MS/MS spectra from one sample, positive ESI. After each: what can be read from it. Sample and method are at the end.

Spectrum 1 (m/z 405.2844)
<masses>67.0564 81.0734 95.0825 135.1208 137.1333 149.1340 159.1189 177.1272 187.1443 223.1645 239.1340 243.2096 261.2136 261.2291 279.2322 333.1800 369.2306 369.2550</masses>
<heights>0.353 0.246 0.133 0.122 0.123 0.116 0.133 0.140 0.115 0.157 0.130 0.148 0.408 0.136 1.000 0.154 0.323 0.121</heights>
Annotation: Ion formula probably C21H41O7+. Some main peaks are unassigned, so the spectrum may be mixed. RT 22.3 min.

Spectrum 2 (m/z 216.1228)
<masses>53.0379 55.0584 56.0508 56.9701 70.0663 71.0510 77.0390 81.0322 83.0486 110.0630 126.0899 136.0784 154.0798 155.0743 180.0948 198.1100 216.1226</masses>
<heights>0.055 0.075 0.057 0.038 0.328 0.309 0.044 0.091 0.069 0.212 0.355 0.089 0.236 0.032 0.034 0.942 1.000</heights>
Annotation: Ion formula probably C10H18NO4+. The call may need more than this one scan. RT 22.3 min.

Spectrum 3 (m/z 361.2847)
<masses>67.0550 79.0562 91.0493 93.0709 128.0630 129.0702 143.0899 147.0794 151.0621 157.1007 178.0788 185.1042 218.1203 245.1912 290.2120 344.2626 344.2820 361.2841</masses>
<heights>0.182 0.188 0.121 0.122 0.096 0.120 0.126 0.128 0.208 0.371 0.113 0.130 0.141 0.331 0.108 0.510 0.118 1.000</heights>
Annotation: Ion formula probably C22H37N2O2+. A better scan would help confirm this. Confidence 0.90. RT 22.3 min.
Peak formulas, by exact mass: 361.2841 = C22H37N2O2+ precursor; 344.2820 = C22H36N2O+•; 290.2120 = C18H28NO2+ loss of C4H9N; 245.1912 = C17H25O+; 178.0788 = C14H10+•; 157.1007 = C12H13+; 151.0621 = C8H9NO2+•; 147.0794 = C10H11O+; 129.0702 = C10H9+; 128.0630 = C10H8+•; 93.0709 = C7H9+; 91.0493 = C2H7N2O2+; 67.0550 = C5H7+

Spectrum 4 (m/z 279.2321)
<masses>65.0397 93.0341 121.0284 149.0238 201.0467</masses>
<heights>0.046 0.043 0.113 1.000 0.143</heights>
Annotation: Ion formula probably C18H31O2+. The call may need more than this one scan. Some main peaks are unassigned, so the spectrum may be mixed. RT 22.4 min.

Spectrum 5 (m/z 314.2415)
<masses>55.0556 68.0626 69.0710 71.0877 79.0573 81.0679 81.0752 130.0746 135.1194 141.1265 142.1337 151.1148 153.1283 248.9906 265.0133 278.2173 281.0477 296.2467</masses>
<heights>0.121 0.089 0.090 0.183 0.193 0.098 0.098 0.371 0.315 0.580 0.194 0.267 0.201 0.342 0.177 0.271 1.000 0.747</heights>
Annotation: Ion formula probably C18H33O4+. What was isolated is the M+1 isotope of that ion. RT 22.5 min.

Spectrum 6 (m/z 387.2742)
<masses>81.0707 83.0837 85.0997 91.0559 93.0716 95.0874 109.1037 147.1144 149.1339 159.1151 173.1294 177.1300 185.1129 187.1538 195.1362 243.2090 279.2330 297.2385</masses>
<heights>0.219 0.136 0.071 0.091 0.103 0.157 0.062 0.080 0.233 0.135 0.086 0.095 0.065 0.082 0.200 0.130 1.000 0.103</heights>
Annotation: Small ions: 81.0707 C6H9+. Formula: undetermined. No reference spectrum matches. RT 22.5 min.

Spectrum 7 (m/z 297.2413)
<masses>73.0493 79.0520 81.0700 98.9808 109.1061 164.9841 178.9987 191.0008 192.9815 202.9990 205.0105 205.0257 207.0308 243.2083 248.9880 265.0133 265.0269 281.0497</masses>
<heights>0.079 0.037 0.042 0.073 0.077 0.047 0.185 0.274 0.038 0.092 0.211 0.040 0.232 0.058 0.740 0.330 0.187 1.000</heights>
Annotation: Likely siloxane background ion. Confidence 0.95. RT 22.5 min.

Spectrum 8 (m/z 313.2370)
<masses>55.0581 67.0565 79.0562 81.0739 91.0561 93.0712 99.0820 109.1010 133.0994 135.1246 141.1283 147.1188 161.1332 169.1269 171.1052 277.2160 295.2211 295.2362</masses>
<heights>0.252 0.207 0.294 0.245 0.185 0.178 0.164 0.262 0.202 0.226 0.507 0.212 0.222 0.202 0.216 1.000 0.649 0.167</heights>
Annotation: C18H33O4+; most likely C18H32O4 as [M+H]+. No structure assigned. Some main peaks are unassigned, so the spectrum may be mixed. RT 22.5 min.

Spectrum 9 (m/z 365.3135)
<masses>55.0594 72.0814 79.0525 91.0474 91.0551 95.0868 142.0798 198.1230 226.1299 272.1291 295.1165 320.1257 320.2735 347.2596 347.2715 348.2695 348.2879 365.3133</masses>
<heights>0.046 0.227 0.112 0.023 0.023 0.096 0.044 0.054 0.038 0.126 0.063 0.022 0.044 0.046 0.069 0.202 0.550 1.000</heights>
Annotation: Mass differences fit NH3 to 348.2879. Small ions: 95.0868 C7H11+, 72.0814 C4H10N+. Formula: undetermined. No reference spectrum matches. RT 22.5 min.

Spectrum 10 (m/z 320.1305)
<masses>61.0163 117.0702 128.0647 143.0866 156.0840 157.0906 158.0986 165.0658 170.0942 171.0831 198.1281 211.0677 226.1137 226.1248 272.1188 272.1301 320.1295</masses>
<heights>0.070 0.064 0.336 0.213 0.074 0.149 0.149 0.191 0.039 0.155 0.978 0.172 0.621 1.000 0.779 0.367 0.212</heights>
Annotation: Small ions: 143.0866 C11H11+, 117.0702 C9H9+. Formula: undetermined. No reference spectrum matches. RT 22.6 min.

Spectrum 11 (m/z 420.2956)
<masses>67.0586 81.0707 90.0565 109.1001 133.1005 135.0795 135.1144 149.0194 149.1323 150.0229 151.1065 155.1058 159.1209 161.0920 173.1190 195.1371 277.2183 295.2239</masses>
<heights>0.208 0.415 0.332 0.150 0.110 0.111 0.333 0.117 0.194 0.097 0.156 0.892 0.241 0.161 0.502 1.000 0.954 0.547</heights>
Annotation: Ion formula probably C24H39N2O4+. What was isolated is the M+1 isotope of that ion. Confidence 0.56. RT 22.6 min.

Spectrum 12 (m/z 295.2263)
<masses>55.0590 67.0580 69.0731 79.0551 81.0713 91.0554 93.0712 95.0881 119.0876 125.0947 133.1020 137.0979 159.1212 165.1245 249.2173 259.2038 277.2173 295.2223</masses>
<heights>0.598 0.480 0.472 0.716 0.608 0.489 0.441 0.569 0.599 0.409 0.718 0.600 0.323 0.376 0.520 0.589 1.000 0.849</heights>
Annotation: Mass differences fit H2O to 277.2173. Small ions: 133.1020 C10H13+, 91.0554 C7H7+, 79.0551 C6H7+. Formula: undetermined. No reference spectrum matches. RT 22.6 min.

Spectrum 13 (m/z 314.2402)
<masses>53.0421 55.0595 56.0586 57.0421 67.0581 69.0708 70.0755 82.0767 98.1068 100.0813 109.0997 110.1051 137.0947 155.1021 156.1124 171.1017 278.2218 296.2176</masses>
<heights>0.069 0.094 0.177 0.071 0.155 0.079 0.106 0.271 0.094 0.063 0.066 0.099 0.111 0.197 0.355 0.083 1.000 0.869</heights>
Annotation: The ion is C18H33O4+. What was isolated is the M+1 isotope of that ion. RT 22.6 min.

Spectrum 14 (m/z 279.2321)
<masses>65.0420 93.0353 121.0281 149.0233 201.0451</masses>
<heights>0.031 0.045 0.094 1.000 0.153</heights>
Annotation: Ion formula probably C18H31O2+. May be an in-source fragment. Some main peaks are unassigned, so the spectrum may be mixed. RT 22.6 min.

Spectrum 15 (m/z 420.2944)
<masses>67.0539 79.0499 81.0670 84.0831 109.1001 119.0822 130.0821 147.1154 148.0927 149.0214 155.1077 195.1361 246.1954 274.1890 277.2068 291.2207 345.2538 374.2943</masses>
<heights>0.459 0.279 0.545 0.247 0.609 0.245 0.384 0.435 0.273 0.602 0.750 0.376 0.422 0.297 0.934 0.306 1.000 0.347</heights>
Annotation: Ion formula probably C24H39N2O4+. What was isolated is the M+1 isotope of that ion. Confidence 0.78. RT 22.6 min.

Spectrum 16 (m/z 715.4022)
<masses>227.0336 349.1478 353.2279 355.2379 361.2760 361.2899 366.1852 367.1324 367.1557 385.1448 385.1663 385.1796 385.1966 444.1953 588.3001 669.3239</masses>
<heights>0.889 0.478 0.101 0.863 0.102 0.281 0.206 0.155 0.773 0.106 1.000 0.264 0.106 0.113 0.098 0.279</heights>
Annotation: Candidate ion formulas, none certain: C38H60NaO11+ (score 0.10, explains 90%). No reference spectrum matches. RT 22.6 min.

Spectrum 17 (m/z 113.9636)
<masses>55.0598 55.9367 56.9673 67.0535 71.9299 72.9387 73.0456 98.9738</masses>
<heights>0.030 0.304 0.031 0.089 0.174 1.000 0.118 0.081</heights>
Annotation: Likely inorganic or metal-containing ion. Confidence 0.80. RT 22.6 min.

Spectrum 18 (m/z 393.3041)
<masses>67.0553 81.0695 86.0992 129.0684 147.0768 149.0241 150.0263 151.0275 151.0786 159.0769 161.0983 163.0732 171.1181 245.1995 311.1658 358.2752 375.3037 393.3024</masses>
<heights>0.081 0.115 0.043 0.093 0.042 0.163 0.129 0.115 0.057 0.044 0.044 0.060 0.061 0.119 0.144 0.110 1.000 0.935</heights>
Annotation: Small ions: 171.1181 C13H15+, 81.0695 C6H9+, 67.0553 C5H7+. Formula: undetermined. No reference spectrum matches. RT 22.6 min.

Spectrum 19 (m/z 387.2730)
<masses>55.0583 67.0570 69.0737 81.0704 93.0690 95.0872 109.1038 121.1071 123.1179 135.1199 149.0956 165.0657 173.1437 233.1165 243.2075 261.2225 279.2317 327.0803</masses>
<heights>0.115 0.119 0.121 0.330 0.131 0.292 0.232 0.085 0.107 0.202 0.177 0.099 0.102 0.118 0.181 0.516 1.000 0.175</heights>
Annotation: Ion formula probably C21H39O6+. Confidence 0.55. RT 22.6 min.
Peak formulas, by exact mass: 279.2317 = C18H31O2+; 261.2225 = C18H29O+; 149.0956 = C10H13O+; 123.1179 = C9H15+; 93.0690 = C7H9+; 81.0704 = C6H9+

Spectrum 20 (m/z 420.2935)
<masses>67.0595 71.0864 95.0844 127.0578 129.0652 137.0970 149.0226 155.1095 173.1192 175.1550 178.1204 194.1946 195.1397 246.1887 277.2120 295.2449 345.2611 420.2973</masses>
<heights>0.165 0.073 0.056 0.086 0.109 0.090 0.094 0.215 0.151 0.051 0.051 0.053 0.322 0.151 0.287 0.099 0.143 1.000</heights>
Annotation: Ion formula probably C24H39N2O4+. What was isolated is the M+1 isotope of that ion. RT 22.7 min.

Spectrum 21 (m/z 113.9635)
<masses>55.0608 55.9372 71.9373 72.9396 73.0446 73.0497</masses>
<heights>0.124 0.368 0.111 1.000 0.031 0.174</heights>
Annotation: Likely inorganic or metal-containing ion. Confidence 0.80. RT 22.7 min.

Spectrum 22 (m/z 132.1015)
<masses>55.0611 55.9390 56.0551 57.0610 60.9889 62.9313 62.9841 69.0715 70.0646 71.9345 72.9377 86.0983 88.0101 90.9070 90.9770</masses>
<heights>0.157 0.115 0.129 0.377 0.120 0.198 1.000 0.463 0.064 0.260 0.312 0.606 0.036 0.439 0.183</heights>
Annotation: The ion is C6H14NO2+. A better scan would help confirm this. Some main peaks are unassigned, so the spectrum may be mixed. RT 22.7 min.

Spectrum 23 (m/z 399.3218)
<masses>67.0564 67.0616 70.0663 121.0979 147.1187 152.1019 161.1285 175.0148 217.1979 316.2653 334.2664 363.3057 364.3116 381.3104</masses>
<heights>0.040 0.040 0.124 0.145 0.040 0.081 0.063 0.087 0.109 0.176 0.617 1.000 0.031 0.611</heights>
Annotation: Mass differences fit H2O to 381.3104. Small ions: 70.0663 C4H8N+. Formula: undetermined. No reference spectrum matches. RT 22.7 min.

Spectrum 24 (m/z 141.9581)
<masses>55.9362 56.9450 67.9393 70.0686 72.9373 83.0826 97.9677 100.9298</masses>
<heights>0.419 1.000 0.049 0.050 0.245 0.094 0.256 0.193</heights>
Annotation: Likely inorganic or metal-containing ion. Confidence 0.80. RT 22.7 min.

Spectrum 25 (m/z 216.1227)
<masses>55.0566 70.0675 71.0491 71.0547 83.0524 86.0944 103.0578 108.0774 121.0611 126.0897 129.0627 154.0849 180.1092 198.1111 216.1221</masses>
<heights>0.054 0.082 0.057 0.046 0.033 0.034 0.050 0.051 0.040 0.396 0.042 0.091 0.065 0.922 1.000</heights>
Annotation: Ion formula probably C10H18NO4+. The call may need more than this one scan. Confidence 0.81. RT 22.7 min.
Peak formulas, by exact mass: 216.1221 = C10H18NO4+ precursor; 198.1111 = C10H16NO3+ loss of H2O; 71.0491 = C4H7O+

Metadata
Source given for the study: vinegar
Instrument: Agilent 5977B,  TripleTOF5600
This injection: material: commercial vinegar
Dataset: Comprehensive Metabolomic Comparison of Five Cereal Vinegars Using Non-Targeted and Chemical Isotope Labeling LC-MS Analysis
